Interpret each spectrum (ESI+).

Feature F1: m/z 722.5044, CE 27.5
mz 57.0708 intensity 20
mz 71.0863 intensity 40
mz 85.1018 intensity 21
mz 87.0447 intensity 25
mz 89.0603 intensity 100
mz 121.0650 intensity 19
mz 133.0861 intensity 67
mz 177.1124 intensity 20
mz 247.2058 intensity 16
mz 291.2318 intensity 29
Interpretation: [M+NH4]+ of C37H68O12; a weak lead is CCCCCCCCCc1ccc(OCCOCCOCCOCCOCCOCCOCCOCCOCCOCCOCCO)cc1 or something close to it. Likely class: Phenol ethers. Confidence 0.52.
Fragment ions: 291.2318 C19H31O2+ | 247.2058 C17H27O+ | 177.1124 C8H17O4+ | 133.0861 C6H13O3+ | 121.0650 C8H9O+ | 89.0603 C4H9O2+ | 87.0447 C4H7O2+ | 85.1018 C6H13+ | 71.0863 C5H11+ | 57.0708 C4H9+
Possible structures for C37H68O12 [M+NH4]+ (probability): CCCCCCCCCc1ccc(OCCOCCOCCOCCOCCOCCOCCOCCOCCOCCOCCO)cc1 (0.37) | CCCCCCC(C)(C)c1ccc(OCCOCCOCCOCCOCCOCCOCCOCCOCCOCCOCCO)cc1 (0.11) | CCC(C)CCC(CC)c1ccc(OCCOCCOCCOCCOCCOCCOCCOCCOCCOCCOCCO)cc1 (0.06) | something else (0.46)

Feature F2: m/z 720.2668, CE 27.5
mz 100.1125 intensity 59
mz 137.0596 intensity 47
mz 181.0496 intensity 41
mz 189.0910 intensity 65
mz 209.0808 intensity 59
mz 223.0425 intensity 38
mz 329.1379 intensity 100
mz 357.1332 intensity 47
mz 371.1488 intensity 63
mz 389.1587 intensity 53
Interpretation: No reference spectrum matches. Formula: undetermined. Small ions: 100.1125 C6H14N+.

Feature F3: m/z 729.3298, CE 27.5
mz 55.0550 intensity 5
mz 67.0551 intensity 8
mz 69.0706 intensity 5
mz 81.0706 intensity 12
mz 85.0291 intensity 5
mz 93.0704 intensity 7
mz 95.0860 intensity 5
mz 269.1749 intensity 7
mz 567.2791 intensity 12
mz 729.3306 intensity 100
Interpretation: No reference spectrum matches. Formula: undetermined. Losses from the precursor: C6H10O5 to 567.2791. Small ions: 95.0860 C7H11+, 93.0704 C7H9+.

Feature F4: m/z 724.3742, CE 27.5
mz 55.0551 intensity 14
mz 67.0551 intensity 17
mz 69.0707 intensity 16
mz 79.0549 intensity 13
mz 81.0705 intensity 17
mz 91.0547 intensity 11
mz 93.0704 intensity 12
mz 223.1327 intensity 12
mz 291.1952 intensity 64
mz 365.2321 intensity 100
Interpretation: C33H58NO16+; most likely C33H54O16 as [M+NH4]+. No structure assigned. Confidence 0.77.
Fragment ions: 365.2321 C21H33O5+ | 291.1952 C18H27O3+ | 223.1327 C13H19O3+ | 93.0704 C7H9+ | 91.0547 C7H7+ | 81.0705 C6H9+ | 79.0549 C6H7+ | 69.0707 C5H9+ | 67.0551 C5H7+ | 55.0551 C4H7+

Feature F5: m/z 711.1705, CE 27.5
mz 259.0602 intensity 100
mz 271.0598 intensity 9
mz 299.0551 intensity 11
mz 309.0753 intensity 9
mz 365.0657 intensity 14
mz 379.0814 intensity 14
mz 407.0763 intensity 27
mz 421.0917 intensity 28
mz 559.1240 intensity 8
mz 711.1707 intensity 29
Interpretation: Tentative composition C38H31O14+. Confidence 0.51.
Fragment ions: 711.1707 precursor | 559.1240 C30H23O11+ (C8H8O3 lost) | 421.0917 C23H17O8+ | 407.0763 C22H15O8+ | 379.0814 C21H15O7+ | 365.0657 C20H13O7+ | 299.0551 C16H11O6+ | 271.0598 C15H11O5+ | 259.0602 C14H11O5+

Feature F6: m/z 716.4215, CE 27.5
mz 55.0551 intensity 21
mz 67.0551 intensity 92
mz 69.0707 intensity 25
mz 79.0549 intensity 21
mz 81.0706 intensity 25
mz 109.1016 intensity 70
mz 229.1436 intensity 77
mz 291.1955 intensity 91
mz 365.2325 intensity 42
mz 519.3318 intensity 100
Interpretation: Tentative composition C36H62NO13+. Confidence 0.63.
Fragment ions: 519.3318 C30H47O7+ (C6H15NO6 lost) | 365.2325 C21H33O5+ | 291.1955 C18H27O3+ | 229.1436 C12H21O4+ | 109.1016 C8H13+ | 81.0706 C6H9+ | 79.0549 C6H7+ | 69.0707 C5H9+ | 67.0551 C5H7+ | 55.0551 C4H7+

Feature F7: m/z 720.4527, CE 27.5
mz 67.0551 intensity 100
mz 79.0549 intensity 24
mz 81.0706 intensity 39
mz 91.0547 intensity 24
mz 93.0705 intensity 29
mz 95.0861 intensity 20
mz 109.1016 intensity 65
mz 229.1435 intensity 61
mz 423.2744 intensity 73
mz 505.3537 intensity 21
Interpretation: Tentative composition C36H66NO13+. Confidence 0.57.
Fragment ions: 423.2744 C24H39O6+ | 229.1435 C12H21O4+ | 109.1016 C8H13+ | 95.0861 C7H11+ | 93.0705 C7H9+ | 91.0547 C7H7+ | 81.0706 C6H9+ | 79.0549 C6H7+ | 67.0551 C5H7+

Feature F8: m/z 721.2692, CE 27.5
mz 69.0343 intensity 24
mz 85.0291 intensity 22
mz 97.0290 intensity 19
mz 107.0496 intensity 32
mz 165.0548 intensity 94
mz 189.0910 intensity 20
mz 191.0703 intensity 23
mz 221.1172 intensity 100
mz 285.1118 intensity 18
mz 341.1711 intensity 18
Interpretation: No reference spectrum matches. Formula: undetermined. Small ions: 107.0496 C7H7O+, 97.0290 C5H5O2+, 85.0291 C4H5O2+.

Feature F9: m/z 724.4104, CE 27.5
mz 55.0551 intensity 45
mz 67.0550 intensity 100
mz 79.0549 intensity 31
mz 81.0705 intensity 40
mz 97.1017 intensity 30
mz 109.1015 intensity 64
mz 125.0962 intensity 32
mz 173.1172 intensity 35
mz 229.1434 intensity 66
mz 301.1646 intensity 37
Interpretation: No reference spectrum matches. Formula: undetermined. Small ions: 173.1172 C9H17O3+, 125.0962 C8H13O+, 109.1015 C8H13+, 97.1017 C7H13+, 81.0705 C6H9+.

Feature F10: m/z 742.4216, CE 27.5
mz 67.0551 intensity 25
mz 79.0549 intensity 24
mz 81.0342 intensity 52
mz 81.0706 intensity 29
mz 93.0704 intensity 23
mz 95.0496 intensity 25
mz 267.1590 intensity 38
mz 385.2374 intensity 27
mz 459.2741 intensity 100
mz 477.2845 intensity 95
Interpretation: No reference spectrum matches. Formula: undetermined. Small ions: 95.0496 C6H7O+, 93.0704 C7H9+.

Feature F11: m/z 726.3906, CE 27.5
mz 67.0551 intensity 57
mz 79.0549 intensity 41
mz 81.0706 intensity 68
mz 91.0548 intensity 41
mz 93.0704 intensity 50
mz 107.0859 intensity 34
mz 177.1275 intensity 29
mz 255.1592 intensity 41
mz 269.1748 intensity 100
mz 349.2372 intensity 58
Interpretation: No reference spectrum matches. Formula: undetermined. Small ions: 107.0859 C8H11+, 93.0704 C7H9+, 91.0548 C7H7+.

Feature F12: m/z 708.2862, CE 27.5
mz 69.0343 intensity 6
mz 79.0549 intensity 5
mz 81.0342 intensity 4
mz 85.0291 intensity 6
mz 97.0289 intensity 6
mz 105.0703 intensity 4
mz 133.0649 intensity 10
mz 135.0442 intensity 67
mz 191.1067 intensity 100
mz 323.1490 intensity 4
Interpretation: C34H46NO15+; most likely C34H42O15 as [M+NH4]+. No structure assigned. Confidence 0.71.
Fragment ions: 191.1067 C12H15O2+ | 135.0442 C8H7O2+ | 133.0649 C9H9O+ | 97.0289 C5H5O2+ | 85.0291 C4H5O2+ | 79.0549 C6H7+ | 69.0343 C4H5O+

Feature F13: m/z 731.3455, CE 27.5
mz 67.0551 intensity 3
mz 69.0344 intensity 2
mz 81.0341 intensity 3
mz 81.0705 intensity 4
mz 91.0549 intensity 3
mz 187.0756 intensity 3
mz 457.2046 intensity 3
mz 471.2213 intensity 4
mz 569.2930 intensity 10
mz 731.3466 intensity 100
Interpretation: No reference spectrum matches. Formula: undetermined. Losses from the precursor: C6H10O5 to 569.2930. Small ions: 91.0549 C7H7+, 81.0341 C5H5O+.

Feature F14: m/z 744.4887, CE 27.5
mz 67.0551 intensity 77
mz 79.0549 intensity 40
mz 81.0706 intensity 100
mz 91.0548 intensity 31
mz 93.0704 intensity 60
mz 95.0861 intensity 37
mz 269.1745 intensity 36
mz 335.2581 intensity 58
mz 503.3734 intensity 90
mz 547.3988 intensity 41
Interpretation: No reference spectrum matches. Formula: undetermined. Small ions: 95.0861 C7H11+, 93.0704 C7H9+, 91.0548 C7H7+.

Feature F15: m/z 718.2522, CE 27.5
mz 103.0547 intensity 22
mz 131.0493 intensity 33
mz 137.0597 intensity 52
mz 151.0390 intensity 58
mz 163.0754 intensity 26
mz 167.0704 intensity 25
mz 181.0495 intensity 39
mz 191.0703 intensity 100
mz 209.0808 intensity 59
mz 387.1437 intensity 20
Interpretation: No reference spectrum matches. Ranked ion formulas (unconfirmed): C29H45NNaO18+, score 0.13. Small ions: 103.0547 C8H7+.

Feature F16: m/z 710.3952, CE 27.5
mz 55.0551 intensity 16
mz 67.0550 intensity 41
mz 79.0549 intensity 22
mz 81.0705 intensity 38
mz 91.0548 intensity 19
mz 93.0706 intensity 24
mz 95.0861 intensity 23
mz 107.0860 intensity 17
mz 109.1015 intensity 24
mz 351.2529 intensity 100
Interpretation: C33H60NO15+; most likely C33H56O15 as [M+NH4]+. No structure assigned. Confidence 0.90.
Fragment ions: 351.2529 C21H35O4+ | 109.1015 C8H13+ | 107.0860 C8H11+ | 95.0861 C7H11+ | 93.0706 C7H9+ | 91.0548 C7H7+ | 81.0705 C6H9+ | 79.0549 C6H7+ | 67.0550 C5H7+ | 55.0551 C4H7+

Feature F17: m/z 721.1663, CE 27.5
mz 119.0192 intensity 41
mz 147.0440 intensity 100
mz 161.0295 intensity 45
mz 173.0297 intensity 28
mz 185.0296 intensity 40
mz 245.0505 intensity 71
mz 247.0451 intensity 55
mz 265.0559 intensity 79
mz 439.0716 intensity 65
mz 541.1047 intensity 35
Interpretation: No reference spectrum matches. Formula: undetermined. Losses from the precursor: C6H12O6 to 541.1047.

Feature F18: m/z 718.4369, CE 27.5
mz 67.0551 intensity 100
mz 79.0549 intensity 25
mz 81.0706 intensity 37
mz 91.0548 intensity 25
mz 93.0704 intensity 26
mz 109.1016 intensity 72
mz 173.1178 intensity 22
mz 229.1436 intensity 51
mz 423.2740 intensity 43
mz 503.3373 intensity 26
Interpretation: C36H64NO13+; most likely C36H60O13 as [M+NH4]+. No structure assigned. Confidence 0.77.
Fragment ions: 423.2740 C24H39O6+ | 229.1436 C12H21O4+ | 173.1178 C9H17O3+ | 109.1016 C8H13+ | 93.0704 C7H9+ | 91.0548 C7H7+ | 81.0706 C6H9+ | 79.0549 C6H7+ | 67.0551 C5H7+

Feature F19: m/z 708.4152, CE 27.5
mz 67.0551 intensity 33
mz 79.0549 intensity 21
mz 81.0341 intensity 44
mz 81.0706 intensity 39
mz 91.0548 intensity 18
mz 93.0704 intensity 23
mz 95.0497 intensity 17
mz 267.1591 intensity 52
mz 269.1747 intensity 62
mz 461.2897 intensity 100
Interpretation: Tentative composition C34H62NO14+. Confidence 0.77.
Fragment ions: 269.1747 C15H25O4+ | 267.1591 C15H23O4+ | 95.0497 C6H7O+ | 93.0704 C7H9+ | 91.0548 C7H7+ | 81.0706 C6H9+ | 81.0341 C5H5O+ | 79.0549 C6H7+ | 67.0551 C5H7+

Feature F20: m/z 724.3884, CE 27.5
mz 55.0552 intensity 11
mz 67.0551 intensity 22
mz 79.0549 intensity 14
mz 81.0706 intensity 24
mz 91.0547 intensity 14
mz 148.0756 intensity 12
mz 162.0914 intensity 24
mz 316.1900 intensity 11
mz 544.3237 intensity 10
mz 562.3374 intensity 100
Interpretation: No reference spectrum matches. Formula: undetermined. Losses from the precursor: C6H10O5 to 562.3374. Small ions: 148.0756 C9H10NO+, 91.0547 C7H7+, 79.0549 C6H7+.

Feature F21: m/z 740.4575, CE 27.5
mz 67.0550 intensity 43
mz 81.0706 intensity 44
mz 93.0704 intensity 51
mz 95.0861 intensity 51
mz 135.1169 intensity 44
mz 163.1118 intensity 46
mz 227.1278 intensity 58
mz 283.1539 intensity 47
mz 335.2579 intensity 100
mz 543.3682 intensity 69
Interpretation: Tentative composition C39H66NO12+. Confidence 0.64.
Fragment ions: 543.3682 C33H51O6+ (C6H15NO6 lost) | 335.2579 C21H35O3+ | 283.1539 C15H23O5+ | 227.1278 C12H19O4+ | 163.1118 C11H15O+ | 135.1169 C10H15+ | 95.0861 C7H11+ | 93.0704 C7H9+ | 81.0706 C6H9+ | 67.0550 C5H7+

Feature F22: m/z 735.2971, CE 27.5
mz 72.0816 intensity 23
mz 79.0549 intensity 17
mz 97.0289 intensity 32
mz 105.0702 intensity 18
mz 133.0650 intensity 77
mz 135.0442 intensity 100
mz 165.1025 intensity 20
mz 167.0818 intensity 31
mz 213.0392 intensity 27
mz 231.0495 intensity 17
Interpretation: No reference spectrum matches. Ranked ion formulas (unconfirmed): C35H47N2O15+, score 0.14. Small ions: 167.0818 C8H11N2O2+, 165.1025 C9H13N2O+, 105.0702 C8H9+, 97.0289 C5H5O2+.

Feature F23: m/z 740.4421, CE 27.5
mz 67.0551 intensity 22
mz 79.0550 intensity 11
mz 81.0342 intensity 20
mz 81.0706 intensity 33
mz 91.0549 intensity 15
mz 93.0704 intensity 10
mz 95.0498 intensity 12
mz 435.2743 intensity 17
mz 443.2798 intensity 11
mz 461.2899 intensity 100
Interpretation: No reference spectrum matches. Formula: undetermined. Small ions: 95.0498 C6H7O+, 93.0704 C7H9+, 91.0549 C7H7+.

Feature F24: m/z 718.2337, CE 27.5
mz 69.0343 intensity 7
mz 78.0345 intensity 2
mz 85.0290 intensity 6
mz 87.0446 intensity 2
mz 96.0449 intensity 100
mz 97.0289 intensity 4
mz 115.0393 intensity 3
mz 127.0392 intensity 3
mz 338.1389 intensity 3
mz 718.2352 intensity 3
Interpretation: Tentative composition C34H40NO16+. Confidence 0.76.
Fragment ions: 718.2352 precursor | 97.0289 C5H5O2+ | 96.0449 C5H6NO+ | 85.0290 C4H5O2+ | 69.0343 C4H5O+

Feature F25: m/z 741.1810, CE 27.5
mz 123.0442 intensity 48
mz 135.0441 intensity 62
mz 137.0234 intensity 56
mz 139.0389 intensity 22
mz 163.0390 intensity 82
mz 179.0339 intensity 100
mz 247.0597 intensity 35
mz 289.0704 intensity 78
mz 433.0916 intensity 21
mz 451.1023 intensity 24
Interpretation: Likely cinchonain IIa, O=C1CC(c2ccc(O)c(O)c2)c2c(cc(O)c3c2OC(c2ccc(O)c(O)c2)C(O)C3c2c(O)cc(O)c3c2OC(c2ccc(O)c(O)c2)C(O)C3)O1 (C39H32O15, [M+H]+). Likely class: Flavonoids. Confidence 0.73.
Fragment ions: 451.1023 C24H19O9+ | 433.0916 C24H17O8+ | 289.0704 C15H13O6+ (piece *c1c(O)cc(O)c2c1OC(c1ccc(O)c(O)c1)C(O)C2) | 247.0597 C13H11O5+ | 179.0339 C9H7O4+ | 163.0390 C9H7O3+ | 139.0389 C7H7O3+ | 137.0234 C7H5O3+ | 135.0441 C8H7O2+ | 123.0442 C7H7O2+
Possible structures for C39H32O15 [M+H]+ (probability): cinchonain IIa, O=C1CC(c2ccc(O)c(O)c2)c2c(cc(O)c3c2OC(c2ccc(O)c(O)c2)C(O)C3c2c(O)cc(O)c3c2OC(c2ccc(O)c(O)c2)C(O)C3)O1 (0.73) | something else (0.27)

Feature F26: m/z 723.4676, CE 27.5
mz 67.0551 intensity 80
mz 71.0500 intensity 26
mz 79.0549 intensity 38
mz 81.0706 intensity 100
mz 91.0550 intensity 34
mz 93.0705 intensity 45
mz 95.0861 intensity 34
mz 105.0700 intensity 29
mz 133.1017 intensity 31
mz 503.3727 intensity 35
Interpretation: Tentative composition C40H67O11+. Confidence 0.56.
Fragment ions: 503.3727 C31H51O5+ | 133.1017 C10H13+ | 105.0700 C8H9+ | 95.0861 C7H11+ | 93.0705 C7H9+ | 91.0550 C7H7+ | 81.0706 C6H9+ | 79.0549 C6H7+ | 71.0500 C4H7O+ | 67.0551 C5H7+

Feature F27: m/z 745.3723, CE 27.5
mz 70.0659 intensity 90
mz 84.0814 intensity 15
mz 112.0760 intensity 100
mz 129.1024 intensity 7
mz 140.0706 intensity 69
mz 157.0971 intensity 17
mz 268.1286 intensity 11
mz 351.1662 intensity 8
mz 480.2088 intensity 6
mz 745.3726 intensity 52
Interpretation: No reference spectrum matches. Formula: undetermined. Small ions: 157.0971 C7H13N2O2+, 140.0706 C7H10NO2+, 129.1024 C6H13N2O+, 112.0760 C6H10NO+.

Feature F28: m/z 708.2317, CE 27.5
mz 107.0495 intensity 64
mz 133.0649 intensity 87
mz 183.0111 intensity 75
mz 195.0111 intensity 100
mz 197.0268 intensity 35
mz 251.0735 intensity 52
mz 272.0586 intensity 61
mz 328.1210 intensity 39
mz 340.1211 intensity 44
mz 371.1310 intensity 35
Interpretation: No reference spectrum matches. Formula: undetermined. Small ions: 107.0495 C7H7O+.

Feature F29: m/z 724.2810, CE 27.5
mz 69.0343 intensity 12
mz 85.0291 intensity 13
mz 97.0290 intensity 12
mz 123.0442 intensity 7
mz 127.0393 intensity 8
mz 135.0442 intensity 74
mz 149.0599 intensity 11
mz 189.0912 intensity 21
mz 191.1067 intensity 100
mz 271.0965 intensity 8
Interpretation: Tentative composition C34H46NO16+. Confidence 0.61.
Fragment ions: 271.0965 C16H15O4+ | 191.1067 C12H15O2+ | 189.0912 C12H13O2+ | 149.0599 C9H9O2+ | 135.0442 C8H7O2+ | 127.0393 C6H7O3+ | 123.0442 C7H7O2+ | 97.0290 C5H5O2+ | 85.0291 C4H5O2+ | 69.0343 C4H5O+
Possible structures for C34H42O16 [M+NH4]+ (probability): CC=C(C)C(=O)OC1CC(OC(C)=O)C2(C(=O)OC)COC3C2C12COC(O)(C(=O)OC)C2C(C)(C12OC1(C)C1C2OC2OC=CC21O)C3O (0.08) | COc1ccc(C(=O)OC2C(CCC3OC(OC)C(OC(C)=O)C(OC(C)=O)C3OC(=O)c3ccc(OC)cc3)OC(OC)C(O)C2O)cc1 (0.04) | something else (0.88)

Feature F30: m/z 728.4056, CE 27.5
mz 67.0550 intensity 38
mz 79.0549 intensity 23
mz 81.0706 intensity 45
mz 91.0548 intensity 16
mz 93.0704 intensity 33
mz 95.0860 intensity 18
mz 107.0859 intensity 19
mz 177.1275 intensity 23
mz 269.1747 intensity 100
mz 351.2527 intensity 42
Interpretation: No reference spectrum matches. Formula: undetermined. Small ions: 107.0859 C8H11+, 95.0860 C7H11+, 93.0704 C7H9+, 91.0548 C7H7+.

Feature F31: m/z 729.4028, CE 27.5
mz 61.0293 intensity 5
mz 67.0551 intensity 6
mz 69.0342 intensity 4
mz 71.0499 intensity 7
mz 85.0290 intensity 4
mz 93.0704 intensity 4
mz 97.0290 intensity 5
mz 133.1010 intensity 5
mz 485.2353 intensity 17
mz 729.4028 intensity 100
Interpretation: C35H62NaO14+; most likely C35H62O14 as [M+Na]+. No structure assigned. Confidence 0.81.
Fragment ions: 729.4028 precursor | 485.2353 C22H38NaO10+ | 133.1010 C10H13+ | 97.0290 C5H5O2+ | 93.0704 C7H9+ | 85.0290 C4H5O2+ | 71.0499 C4H7O+ | 69.0342 C4H5O+ | 67.0551 C5H7+ | 61.0293 C2H5O2+

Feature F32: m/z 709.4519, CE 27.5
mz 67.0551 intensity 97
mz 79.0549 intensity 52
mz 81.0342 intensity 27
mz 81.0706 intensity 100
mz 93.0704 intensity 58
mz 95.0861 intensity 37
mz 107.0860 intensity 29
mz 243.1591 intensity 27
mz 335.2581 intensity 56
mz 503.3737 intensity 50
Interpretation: Tentative composition C39H65O11+. Confidence 0.63.
Fragment ions: 503.3737 C31H51O5+ | 335.2581 C21H35O3+ | 243.1591 C13H23O4+ | 107.0860 C8H11+ | 95.0861 C7H11+ | 93.0704 C7H9+ | 81.0706 C6H9+ | 81.0342 C5H5O+ | 79.0549 C6H7+ | 67.0551 C5H7+

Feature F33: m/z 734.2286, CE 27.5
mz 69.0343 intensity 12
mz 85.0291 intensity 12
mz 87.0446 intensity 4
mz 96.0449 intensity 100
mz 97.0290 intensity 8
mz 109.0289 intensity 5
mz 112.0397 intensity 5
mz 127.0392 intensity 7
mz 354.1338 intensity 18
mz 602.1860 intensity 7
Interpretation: Tentative composition C34H40NO17+. Confidence 0.59.
Fragment ions: 354.1338 C20H20NO5+ | 127.0392 C6H7O3+ | 109.0289 C6H5O2+ | 97.0290 C5H5O2+ | 87.0446 C4H7O2+ | 85.0291 C4H5O2+ | 69.0343 C4H5O+

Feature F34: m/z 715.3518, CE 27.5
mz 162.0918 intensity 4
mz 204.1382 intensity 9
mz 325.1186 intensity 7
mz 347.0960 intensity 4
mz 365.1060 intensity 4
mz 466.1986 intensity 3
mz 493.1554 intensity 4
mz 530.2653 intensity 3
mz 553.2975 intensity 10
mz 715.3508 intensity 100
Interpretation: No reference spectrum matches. Formula: undetermined.

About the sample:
Source given for the study: Artocarpus heterophyllus
Acquired on: Q Exactive
Study: Reference metabolome of Artocarpus heterophyllus, several tissues, redundant spectra removed
